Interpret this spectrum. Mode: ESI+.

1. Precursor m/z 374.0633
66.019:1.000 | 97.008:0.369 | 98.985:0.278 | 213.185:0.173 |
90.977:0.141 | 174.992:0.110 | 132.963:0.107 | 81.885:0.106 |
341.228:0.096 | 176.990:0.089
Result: Reads as inorganic or metal-containing ion. This scan alone may not settle the call. (p = 0.78) The spectrum may be mixed. Elutes at 4.8 min. Collision energy 27.5.

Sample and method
Species: Homo sapiens
Mass spectrometer: Thermo Q Exactive Orbitrap
Material: Adipocyte spheroids
Strain: TERT-hWA
Time: day 6
Method: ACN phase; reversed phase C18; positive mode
Treatment: adipogenic differentiation cocktail
Extract: ACN phase
Data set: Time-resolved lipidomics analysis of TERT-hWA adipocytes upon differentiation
